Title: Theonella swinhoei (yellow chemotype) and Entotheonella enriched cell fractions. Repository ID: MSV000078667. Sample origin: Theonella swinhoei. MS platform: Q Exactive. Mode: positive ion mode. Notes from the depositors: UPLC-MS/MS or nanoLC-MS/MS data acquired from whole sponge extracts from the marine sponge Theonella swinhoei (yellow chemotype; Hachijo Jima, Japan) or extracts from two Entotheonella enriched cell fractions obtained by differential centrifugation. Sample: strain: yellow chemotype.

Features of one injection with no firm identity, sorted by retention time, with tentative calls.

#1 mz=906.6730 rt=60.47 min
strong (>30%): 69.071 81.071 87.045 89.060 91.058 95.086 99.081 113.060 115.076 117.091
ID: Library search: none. No confident formula. Small ions: 89.060 C4H9O2+, 87.045 C4H7O2+, 81.071 C6H9+, 69.071 C5H9+.

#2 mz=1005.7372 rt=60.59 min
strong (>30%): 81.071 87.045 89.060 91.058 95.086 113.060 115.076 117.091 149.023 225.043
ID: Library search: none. No confident formula. Small ions: 89.060 C4H9O2+, 87.045 C4H7O2+, 81.071 C6H9+.

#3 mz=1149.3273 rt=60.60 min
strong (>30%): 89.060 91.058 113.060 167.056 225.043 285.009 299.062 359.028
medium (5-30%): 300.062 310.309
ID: Likely siloxane background ion. Estimated probability 0.95.

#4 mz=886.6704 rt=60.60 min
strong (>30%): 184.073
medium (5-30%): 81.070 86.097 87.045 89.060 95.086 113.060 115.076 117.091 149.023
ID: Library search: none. No confident formula. Small ions: 89.060 C4H9O2+, 87.045 C4H7O2+, 86.097 C5H12N+.

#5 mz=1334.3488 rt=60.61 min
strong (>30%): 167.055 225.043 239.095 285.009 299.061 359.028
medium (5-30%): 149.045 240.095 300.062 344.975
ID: Likely siloxane background ion. Estimated probability 0.95.

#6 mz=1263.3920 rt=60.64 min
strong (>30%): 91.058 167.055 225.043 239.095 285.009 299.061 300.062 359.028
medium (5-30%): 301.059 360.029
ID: Likely siloxane background ion. Estimated probability 0.95.

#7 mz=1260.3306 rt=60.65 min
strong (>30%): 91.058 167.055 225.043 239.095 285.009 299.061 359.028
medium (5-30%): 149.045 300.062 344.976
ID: Likely siloxane background ion. Estimated probability 0.95.

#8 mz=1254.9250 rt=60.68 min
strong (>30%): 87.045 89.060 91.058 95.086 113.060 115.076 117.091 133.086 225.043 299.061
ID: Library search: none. No confident formula. Small ions: 89.060 C4H9O2+, 87.045 C4H7O2+.

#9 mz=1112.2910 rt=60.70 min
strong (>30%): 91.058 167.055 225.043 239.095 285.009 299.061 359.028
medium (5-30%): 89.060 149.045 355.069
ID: Likely siloxane background ion. Estimated probability 0.95.

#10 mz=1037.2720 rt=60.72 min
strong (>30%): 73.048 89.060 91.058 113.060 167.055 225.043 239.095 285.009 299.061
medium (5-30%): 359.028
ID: Likely siloxane background ion. Estimated probability 0.95.

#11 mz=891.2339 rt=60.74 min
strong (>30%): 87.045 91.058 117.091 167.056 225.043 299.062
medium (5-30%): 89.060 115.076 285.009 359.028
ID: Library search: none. No confident formula. Small ions: 89.060 C4H9O2+, 87.045 C4H7O2+.

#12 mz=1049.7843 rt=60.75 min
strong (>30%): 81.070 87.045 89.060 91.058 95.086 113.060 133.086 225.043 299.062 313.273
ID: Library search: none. No confident formula. Small ions: 89.060 C4H9O2+, 87.045 C4H7O2+, 81.070 C6H9+.

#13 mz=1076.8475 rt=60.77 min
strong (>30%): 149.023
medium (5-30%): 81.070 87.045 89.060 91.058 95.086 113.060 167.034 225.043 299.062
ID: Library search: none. No confident formula. Small ions: 89.060 C4H9O2+, 87.045 C4H7O2+, 81.070 C6H9+.

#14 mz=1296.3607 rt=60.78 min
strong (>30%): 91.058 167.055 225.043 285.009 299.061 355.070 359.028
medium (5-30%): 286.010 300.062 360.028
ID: Likely siloxane background ion. Estimated probability 0.95.

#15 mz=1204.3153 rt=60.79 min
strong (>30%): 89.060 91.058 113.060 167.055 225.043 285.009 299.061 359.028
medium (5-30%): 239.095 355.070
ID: Likely siloxane background ion. Estimated probability 0.95.

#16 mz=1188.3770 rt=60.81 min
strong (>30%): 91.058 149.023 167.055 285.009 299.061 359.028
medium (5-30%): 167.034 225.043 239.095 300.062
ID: Likely siloxane background ion. Estimated probability 0.95.

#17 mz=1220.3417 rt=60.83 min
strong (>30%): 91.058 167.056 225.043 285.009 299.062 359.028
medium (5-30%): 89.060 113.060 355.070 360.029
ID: Likely siloxane background ion. Estimated probability 0.95.

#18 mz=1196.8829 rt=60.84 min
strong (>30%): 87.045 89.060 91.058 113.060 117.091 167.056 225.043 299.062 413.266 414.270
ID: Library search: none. No confident formula. Small ions: 89.060 C4H9O2+, 87.045 C4H7O2+.

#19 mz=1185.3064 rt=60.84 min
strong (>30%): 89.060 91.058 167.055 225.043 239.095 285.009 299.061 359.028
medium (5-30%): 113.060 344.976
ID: Likely siloxane background ion. Estimated probability 0.95.

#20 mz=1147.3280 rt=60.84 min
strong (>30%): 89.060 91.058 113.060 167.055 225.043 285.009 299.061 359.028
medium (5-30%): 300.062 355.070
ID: Likely siloxane background ion. Estimated probability 0.95.

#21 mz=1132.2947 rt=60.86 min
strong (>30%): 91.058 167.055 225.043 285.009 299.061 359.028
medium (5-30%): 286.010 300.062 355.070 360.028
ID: Likely siloxane background ion. Estimated probability 0.95.

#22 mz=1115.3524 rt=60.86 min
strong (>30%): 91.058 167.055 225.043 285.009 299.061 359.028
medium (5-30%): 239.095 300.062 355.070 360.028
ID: Likely siloxane background ion. Estimated probability 0.95.

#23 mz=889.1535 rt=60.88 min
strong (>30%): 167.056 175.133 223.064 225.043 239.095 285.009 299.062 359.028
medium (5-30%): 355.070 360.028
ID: Likely siloxane background ion. Estimated probability 0.95.

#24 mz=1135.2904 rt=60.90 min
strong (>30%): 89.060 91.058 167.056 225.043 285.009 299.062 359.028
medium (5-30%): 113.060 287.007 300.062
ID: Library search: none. No confident formula. Small ions: 89.060 C4H9O2+.

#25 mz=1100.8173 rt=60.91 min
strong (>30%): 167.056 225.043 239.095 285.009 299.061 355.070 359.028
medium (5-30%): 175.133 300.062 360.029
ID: Likely siloxane background ion. Estimated probability 0.95.

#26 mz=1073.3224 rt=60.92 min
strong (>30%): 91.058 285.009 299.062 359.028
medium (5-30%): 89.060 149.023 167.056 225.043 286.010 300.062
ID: Likely siloxane background ion. Estimated probability 0.95.

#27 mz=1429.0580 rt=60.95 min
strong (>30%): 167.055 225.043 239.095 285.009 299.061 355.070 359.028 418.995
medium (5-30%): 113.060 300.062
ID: Likely siloxane background ion. Estimated probability 0.95.

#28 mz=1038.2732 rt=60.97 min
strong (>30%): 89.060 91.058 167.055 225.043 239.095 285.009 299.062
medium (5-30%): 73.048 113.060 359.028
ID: Likely siloxane background ion. Estimated probability 0.95.

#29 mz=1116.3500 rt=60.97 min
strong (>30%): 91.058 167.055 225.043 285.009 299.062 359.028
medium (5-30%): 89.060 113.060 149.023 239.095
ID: Likely siloxane background ion. Estimated probability 0.95.

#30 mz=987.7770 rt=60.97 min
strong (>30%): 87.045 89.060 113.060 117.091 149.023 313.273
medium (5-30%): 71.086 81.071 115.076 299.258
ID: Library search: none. No confident formula. Small ions: 89.060 C4H9O2+, 87.045 C4H7O2+, 81.071 C6H9+, 71.086 C5H11+.

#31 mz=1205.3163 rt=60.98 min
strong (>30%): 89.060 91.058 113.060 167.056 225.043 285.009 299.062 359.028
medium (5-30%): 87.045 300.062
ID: Likely siloxane background ion. Estimated probability 0.95.

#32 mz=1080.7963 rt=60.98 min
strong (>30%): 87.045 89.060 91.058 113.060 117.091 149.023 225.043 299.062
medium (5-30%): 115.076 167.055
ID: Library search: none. No confident formula. Small ions: 89.060 C4H9O2+, 87.045 C4H7O2+.

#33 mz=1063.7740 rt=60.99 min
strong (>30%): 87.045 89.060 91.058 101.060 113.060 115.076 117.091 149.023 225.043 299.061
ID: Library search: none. No confident formula. Small ions: 89.060 C4H9O2+, 87.045 C4H7O2+.

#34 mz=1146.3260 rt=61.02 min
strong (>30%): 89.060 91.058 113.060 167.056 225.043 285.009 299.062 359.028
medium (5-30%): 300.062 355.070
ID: Likely siloxane background ion. Estimated probability 0.95.
